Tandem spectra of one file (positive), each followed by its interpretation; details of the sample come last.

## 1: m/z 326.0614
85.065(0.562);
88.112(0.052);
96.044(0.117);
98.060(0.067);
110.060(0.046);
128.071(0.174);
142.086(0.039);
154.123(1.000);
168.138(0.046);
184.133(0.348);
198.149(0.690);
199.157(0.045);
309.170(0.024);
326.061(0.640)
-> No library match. Formula: undetermined. By mass alone: 128.071 C6H10NO2+, 98.060 C5H8NO+, 96.044 C5H6NO+, 88.112 C5H14N+, 85.065 C5H9O+. Elutes at 9.2 min.

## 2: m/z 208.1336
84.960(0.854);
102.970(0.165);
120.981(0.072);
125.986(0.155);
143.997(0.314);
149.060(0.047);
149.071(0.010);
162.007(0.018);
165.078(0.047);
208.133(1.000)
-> Best ion formula, uncertain: C12H18NO2+. Much of the strong signal is not assigned to this ion. Elutes at 8.1 min.

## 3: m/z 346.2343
100.076(0.260) = C5H10NO+;
114.091(0.537) = C6H12NO+;
128.107(0.338) = C7H14NO+;
142.123(1.000) = C8H16NO+;
156.138(0.242) = C9H18NO+;
170.154(0.139) = C10H20NO+;
171.162(0.149);
198.149(0.491) = C11H20NO2+;
199.181(0.117) = C11H23N2O+;
241.191(0.118) = C13H25N2O2+;
260.173(0.239);
269.224(0.130) = C15H29N2O2+ (CH3NO3 lost);
270.230(0.321);
302.220(0.106)
-> Ion C16H32N3O5+, likely [M+H]+ of C16H31N3O5; structure open. Elutes at 8.1 min.

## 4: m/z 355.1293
201.066(0.030) = C11H9N2O2+;
218.069(0.014);
229.061(0.264) = C12H9N2O3+;
230.069(0.008);
233.092(0.019) = C12H13N2O3+;
243.077(0.006);
246.063(0.078) = C12H10N2O4+•;
249.087(0.005);
261.087(0.323) = C13H13N2O4+ (C6H6O lost);
262.094(0.020);
295.107(0.012);
340.105(0.056) = C18H16N2O5+•;
355.129(1.000) = precursor
-> Ion C19H19N2O5+, likely [M+H]+ of C19H18N2O5; structure open. Elutes at 8.9 min.

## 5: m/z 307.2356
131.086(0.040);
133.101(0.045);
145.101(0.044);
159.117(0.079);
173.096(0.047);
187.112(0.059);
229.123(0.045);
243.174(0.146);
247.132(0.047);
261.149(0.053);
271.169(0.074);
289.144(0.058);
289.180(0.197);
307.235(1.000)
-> Best ion formula, uncertain: C16H32N2NaO2+. This ion alone may not settle the call. Elutes at 8.1 min.

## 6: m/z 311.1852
111.044(0.045) = C6H7O2+;
125.060(0.014);
153.055(0.087) = C8H9O3+;
163.112(0.012);
181.049(0.045) = C9H9O4+;
181.122(0.032);
191.107(0.050) = C12H15O2+;
209.117(1.000) = C12H17O3+;
219.101(0.015);
237.112(0.756) = C13H17O4+ (C4H10O lost);
255.123(0.136) = C13H19O5+ (C4H8 lost);
293.174(0.067) = C17H25O4+ (H2O lost);
311.185(0.046) = precursor
-> Ion C17H27O5+, likely [M+H]+ of C17H26O5; structure open. Elutes at 9.2 min.

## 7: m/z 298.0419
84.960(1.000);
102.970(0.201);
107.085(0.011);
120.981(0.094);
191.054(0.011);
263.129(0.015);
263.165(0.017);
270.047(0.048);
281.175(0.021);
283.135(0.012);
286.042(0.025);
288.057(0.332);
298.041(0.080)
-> Likely inorganic or metal-containing ion. Elutes at 8.4 min.

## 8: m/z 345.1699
183.117(0.159) = C14H15+;
185.096(0.133) = C13H13O+;
211.148(0.174) = C16H19+;
229.122(0.146) = C15H17O2+;
239.143(0.139) = C17H19O+;
267.137(0.151) = C18H19O2+ (C2H6O3 lost);
271.167(0.091);
281.153(0.163) = C19H21O2+ (CH2O2 + H2O lost);
285.148(0.216) = C18H21O3+ (C2H4O2 lost);
299.166(0.305);
313.142(0.091);
327.159(0.265) = C20H23O4+ (H2O lost);
327.195(0.157);
345.168(1.000) = precursor
-> Composition C20H25O5+; not identified further. Elutes at 8.2 min.

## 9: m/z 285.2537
85.065(0.040);
88.112(0.103) = C5H14N+;
110.060(0.011);
152.143(0.018);
170.154(0.579) = C10H20NO+;
180.138(0.017);
197.165(0.048) = C11H21N2O+ (C5H12O lost);
198.149(1.000) = C11H20NO2+ (C5H13N lost);
225.129(0.013);
267.243(0.019);
285.253(0.201) = precursor
-> [M+H]+ of C16H32N2O2; best candidate, uncertain: N,N'-dipentylhexanediamide, CCCCCNC(=O)CCCCC(=O)NCCCCC. Elutes at 8.1 min.
Candidates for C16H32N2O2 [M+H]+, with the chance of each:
  N,N'-dipentylhexanediamide, CCCCCNC(=O)CCCCC(=O)NCCCCC 0.59
  N,N'-bis(3-methylbutyl)hexanediamide, CC(C)CCNC(=O)CCCCC(=O)NCCC(C)C 0.06
  not listed 0.35

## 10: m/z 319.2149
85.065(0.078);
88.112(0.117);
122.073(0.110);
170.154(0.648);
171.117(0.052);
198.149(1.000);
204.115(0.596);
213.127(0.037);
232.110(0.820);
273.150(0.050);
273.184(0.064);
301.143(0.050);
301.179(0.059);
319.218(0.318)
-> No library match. Formula: undetermined. By mass alone: 171.117 C13H15+, 170.154 C10H20NO+, 88.112 C5H14N+, 85.065 C5H9O+. Elutes at 8.1 min.

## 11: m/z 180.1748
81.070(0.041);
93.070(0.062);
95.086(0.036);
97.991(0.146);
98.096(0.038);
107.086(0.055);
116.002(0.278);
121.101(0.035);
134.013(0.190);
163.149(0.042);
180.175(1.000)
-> Composition C12H22N+; not identified further. This scan alone may not settle the call. Elutes at 9.1 min.

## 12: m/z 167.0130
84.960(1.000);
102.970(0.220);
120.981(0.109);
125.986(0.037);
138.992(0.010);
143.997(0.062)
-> Likely inorganic or metal-containing ion. Elutes at 9.1 min.

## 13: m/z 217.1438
79.054(0.065) = C6H7+;
80.948(0.034);
81.070(0.045) = C6H9+;
83.086(0.154) = C6H11+;
93.070(0.068) = C7H9+;
97.101(0.666) = C7H13+;
107.086(0.269) = C8H11+;
125.096(1.000) = C8H13O+ (C3H8O3 lost);
135.080(0.237) = C9H11O+ (C2H10O3 lost);
153.091(0.199) = C9H13O2+ (C2H8O2 lost);
157.122(0.098) = C9H17O2+ from *CCCCCCCC(=O)OC;
171.102(0.048) = C9H15O3+ (C2H6O lost);
185.117(0.045) = C10H17O3+ (CH4O lost);
203.128(0.607) = C10H19O4+ (CH2 lost)
-> Likely Dimethyl azelate, COC(=O)CCCCCCCC(=O)OC (C11H20O4, [M+H]+). Likely class: Fatty Acyls. Elutes at 9.3 min.
Candidates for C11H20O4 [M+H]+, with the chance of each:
  Dimethyl azelate, COC(=O)CCCCCCCC(=O)OC 0.71
  10-Methoxy-10-oxodecanoic acid, COC(=O)CCCCCCCCC(=O)O 0.04
  not listed 0.25

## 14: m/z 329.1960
109.065(0.792) = C7H9O+;
117.070(0.943) = C9H9+;
119.086(0.276) = C9H11+;
127.039(0.327) = C6H7O3+;
135.080(0.283) = C9H11O+;
145.065(0.425) = C10H9O+;
149.096(0.497) = C10H13O+;
177.092(0.607) = C11H13O2+;
283.169(0.439);
288.058(1.000);
306.024(0.337);
306.068(0.401);
311.163(0.392);
324.036(0.474)
-> Best ion formula, uncertain: C17H29O6+. This ion alone may not settle the call. Elutes at 8.4 min.

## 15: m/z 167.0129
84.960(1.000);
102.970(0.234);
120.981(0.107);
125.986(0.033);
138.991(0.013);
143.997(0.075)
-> Likely inorganic or metal-containing ion. Elutes at 8.3 min.

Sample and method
Source given for the study: environmental samples
Acquired on: Q Exactive
Sample: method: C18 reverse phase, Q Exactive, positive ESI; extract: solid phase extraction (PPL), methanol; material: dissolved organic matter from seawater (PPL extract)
Data set: Lab ETNP 2017 and 2018
Keywords: DOM, marine metabolomes
